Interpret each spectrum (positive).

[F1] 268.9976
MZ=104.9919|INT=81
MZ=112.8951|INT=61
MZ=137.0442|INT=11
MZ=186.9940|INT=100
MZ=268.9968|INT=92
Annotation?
Probably not a sample metabolite as such: salt cluster ion, C6H9O6Na4+. Confidence 0.97. Observed at 22 s.

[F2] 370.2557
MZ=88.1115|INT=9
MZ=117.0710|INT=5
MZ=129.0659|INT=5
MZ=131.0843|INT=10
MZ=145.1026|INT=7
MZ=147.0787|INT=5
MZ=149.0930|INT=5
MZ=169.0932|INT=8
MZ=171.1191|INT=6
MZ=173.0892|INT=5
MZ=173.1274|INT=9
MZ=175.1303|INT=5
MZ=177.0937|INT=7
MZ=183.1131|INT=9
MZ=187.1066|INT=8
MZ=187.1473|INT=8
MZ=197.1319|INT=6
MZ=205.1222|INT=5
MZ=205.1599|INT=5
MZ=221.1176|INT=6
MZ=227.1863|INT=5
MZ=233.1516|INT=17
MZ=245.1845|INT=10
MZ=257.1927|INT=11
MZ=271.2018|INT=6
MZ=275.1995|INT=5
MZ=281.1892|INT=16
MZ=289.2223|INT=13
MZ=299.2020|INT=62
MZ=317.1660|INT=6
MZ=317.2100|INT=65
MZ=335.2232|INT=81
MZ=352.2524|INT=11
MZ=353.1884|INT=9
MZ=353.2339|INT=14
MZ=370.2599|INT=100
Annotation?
Fragments with one fitting formula: 88.1115 C5H14N+. No confident formula. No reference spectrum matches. Observed at 29 s.

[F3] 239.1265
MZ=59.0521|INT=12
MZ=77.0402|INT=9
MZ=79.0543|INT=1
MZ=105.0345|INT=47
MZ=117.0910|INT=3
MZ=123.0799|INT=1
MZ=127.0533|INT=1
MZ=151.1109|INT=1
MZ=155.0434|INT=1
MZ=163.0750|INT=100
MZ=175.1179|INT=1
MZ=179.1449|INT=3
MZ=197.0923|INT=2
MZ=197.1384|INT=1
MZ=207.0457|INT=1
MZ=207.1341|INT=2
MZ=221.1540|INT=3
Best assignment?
Ion C13H19O4+, likely [M+H]+ of C13H18O4; structure open. This scan alone may not settle the call. Confidence 0.84. Observed at 32 s.
Peaks:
  163.0750 C10H11O2+
Ranked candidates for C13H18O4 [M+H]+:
  1-(2-hydroxypropoxy)propan-2-yl benzoate, CC(O)COCC(C)OC(=O)c1ccccc1 14%
  1-(1-hydroxypropan-2-yloxy)propan-2-yl benzoate, CC(CO)OCC(C)OC(=O)c1ccccc1 4%
  something else 82%

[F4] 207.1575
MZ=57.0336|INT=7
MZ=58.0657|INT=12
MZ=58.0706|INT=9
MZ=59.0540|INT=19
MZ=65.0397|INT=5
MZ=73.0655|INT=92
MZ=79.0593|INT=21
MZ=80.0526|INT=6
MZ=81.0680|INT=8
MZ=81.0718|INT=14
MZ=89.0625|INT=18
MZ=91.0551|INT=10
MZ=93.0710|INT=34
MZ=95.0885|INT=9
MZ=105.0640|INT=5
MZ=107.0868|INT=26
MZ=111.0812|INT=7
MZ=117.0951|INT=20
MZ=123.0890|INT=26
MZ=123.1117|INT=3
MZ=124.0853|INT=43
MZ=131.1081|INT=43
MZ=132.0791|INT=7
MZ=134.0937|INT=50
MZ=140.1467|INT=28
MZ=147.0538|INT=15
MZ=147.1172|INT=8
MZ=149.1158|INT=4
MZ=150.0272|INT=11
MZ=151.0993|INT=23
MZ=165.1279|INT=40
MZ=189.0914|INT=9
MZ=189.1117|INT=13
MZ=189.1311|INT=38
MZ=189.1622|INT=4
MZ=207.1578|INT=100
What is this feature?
Fragments with one fitting formula: 58.0657 C3H8N+. No confident formula. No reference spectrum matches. Observed at 30 s.

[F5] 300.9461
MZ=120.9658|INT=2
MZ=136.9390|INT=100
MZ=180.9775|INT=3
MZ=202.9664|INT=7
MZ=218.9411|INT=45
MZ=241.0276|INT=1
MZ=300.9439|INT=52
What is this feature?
Reads as inorganic or metal-containing ion. Confidence 0.80. Observed at 26 s.

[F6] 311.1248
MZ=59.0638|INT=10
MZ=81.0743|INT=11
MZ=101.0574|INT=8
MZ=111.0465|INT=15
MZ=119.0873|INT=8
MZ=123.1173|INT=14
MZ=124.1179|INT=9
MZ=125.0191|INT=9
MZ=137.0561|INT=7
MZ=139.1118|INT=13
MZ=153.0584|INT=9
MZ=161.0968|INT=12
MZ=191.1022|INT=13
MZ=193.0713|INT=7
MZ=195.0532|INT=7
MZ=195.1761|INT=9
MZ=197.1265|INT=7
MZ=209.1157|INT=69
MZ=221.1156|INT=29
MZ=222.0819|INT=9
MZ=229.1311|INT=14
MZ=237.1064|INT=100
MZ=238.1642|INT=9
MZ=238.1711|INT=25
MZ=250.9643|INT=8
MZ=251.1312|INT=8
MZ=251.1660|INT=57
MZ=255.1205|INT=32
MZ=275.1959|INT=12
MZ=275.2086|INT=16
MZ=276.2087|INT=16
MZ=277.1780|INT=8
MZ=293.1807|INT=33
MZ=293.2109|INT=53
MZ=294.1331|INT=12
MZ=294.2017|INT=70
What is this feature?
Fragments with one fitting formula: 139.1118 C9H15O+, 123.1173 C9H15+. No confident formula. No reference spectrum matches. Observed at 28 s.

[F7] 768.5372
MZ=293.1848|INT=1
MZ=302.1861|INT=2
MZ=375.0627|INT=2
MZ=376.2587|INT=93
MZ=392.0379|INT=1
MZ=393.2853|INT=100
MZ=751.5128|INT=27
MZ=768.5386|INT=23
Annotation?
[2M+NH4]+ of C21H33N3O3; best candidate, uncertain: CC(C)(C)C(=O)Nc1cc(NC(=O)C(C)(C)C)cc(NC(=O)C(C)(C)C)c1. Another ion of the same compound would help confirm this. Confidence 0.64. Observed at 32 s.
Peaks:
  376.2587 C21H34N3O3+
  393.2853 C21H37N4O3+
  751.5128 C42H67N6O6+
  768.5386 C42H70N7O6+ (precursor)

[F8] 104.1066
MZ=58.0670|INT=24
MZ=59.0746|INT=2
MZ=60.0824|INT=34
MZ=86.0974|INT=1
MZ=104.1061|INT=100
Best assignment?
The ion is C5H14NO+. This scan alone may not settle the call. Observed at 22 s.

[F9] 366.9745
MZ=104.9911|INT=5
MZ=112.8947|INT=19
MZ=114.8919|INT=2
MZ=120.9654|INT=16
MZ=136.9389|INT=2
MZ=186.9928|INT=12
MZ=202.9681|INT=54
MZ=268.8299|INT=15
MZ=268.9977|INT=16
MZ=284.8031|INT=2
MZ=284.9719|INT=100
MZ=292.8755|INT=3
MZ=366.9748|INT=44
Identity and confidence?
Reads as inorganic or metal-containing ion. Confidence 0.80. Observed at 23 s.

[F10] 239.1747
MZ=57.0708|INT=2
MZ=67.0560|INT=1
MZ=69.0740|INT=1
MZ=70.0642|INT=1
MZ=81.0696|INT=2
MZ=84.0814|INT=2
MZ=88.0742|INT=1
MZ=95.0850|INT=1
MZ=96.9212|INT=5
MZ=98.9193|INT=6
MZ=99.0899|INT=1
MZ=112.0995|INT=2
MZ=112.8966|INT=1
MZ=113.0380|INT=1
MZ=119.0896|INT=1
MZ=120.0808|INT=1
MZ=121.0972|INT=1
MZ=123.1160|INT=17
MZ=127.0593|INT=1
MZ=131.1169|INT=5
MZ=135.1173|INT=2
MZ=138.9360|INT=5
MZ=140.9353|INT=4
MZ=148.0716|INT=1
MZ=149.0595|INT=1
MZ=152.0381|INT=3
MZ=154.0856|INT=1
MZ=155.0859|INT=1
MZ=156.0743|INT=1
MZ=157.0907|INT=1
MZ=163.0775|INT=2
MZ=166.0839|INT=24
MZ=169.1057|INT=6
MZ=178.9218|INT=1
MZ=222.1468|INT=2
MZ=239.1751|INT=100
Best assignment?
The ion is C13H23N2O2+. This scan alone may not settle the call. Observed at 22 s.

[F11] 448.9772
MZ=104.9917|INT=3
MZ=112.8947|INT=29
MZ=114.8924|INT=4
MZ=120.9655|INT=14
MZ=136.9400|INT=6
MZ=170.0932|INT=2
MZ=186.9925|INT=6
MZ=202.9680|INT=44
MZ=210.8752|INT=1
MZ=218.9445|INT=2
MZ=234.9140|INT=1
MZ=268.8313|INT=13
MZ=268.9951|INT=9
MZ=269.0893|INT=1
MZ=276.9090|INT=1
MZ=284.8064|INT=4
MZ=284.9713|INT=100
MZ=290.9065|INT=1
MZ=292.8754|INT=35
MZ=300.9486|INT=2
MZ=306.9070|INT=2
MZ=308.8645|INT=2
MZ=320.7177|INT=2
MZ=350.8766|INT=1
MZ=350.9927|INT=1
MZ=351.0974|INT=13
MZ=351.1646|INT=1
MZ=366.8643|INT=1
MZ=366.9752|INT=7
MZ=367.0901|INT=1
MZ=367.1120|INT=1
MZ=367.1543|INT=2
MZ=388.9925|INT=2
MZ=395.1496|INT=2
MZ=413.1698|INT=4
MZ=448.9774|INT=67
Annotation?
Reads as inorganic or metal-containing ion. Confidence 0.80. Observed at 23 s.

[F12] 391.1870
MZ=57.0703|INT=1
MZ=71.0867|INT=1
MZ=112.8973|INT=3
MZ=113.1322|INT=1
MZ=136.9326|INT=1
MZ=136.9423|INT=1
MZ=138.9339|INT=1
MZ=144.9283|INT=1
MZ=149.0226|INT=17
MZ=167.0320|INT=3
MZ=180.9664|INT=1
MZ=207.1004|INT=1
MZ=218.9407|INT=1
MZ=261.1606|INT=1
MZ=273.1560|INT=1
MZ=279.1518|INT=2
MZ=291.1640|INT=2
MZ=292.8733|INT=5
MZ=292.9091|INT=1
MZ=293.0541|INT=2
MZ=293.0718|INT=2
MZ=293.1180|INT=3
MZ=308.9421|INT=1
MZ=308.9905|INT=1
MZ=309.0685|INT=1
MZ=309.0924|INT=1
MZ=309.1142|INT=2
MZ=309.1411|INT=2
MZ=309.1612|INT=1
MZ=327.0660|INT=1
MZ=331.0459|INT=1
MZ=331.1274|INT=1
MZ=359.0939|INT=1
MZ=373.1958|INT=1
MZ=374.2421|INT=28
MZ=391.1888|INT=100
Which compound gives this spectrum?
Tentative composition C20H32KO5+. Another ion of the same compound would help confirm this. Observed at 26 s.

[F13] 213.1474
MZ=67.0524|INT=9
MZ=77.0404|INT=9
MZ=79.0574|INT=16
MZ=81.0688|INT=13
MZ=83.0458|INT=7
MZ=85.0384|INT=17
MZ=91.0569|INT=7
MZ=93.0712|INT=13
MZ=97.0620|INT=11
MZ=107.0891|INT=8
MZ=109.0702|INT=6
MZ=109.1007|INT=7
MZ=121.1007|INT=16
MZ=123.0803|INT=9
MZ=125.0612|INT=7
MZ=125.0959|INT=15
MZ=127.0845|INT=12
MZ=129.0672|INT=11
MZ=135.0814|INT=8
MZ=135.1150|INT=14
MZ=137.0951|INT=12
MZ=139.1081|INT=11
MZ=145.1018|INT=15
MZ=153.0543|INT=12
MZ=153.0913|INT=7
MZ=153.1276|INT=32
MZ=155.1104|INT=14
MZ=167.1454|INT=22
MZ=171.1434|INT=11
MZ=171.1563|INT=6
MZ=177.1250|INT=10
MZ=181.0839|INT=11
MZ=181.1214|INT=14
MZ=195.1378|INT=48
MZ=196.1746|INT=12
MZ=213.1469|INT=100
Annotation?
Tentative composition C12H21O3+. Observed at 30 s.

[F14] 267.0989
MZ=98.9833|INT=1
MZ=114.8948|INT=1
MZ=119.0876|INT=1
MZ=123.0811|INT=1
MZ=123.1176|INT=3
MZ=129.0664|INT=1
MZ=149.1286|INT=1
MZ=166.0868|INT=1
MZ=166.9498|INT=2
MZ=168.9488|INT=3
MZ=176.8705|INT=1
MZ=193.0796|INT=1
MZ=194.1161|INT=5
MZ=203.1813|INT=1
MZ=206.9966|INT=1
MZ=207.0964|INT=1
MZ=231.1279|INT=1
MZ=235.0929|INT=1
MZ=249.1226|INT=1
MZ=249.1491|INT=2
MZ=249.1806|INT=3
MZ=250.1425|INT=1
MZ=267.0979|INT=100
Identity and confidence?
Fragments with one fitting formula: 166.0868 C9H12NO2+, 123.1176 C9H15+, 123.0811 C8H11O+. No confident formula. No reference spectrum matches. Observed at 25 s.

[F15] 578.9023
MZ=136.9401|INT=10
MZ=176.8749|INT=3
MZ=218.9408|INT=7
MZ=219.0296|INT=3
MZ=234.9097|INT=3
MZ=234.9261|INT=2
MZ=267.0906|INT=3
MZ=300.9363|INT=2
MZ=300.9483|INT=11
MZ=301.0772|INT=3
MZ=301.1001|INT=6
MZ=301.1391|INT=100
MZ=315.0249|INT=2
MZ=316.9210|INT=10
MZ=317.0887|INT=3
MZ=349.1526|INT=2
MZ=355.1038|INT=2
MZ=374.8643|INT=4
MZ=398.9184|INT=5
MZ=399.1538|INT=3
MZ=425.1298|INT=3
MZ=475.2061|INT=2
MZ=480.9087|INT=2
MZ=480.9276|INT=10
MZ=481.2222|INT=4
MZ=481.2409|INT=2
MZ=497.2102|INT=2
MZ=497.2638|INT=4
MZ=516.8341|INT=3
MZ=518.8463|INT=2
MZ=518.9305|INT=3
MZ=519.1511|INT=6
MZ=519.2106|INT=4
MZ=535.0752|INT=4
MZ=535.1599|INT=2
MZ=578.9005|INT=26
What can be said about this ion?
Reads as inorganic or metal-containing ion. This scan alone may not settle the call. Confidence 0.78. Observed at 27 s.

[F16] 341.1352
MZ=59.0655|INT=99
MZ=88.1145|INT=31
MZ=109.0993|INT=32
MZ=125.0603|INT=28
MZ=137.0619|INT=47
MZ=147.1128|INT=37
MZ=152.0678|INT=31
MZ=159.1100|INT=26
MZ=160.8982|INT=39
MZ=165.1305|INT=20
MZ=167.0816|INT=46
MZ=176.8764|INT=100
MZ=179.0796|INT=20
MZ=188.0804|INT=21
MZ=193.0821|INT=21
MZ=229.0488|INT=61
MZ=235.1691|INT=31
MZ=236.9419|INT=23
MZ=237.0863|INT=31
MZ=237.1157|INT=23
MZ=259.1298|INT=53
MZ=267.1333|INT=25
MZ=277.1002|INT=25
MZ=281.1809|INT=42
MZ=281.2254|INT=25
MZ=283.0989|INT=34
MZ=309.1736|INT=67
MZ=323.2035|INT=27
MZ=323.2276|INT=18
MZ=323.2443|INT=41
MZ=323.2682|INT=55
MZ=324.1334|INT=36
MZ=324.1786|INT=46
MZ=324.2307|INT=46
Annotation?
Neutral losses: C2H2O3 to 267.1333. Fragments with one fitting formula: 125.0603 C7H9O2+. No confident formula. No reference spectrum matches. Observed at 28 s.

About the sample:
Species: Mus musculus
Genotype: wild type
Method: QTOF positive mode
Material: macrophages
Treatment: palmitate + oleate
Project: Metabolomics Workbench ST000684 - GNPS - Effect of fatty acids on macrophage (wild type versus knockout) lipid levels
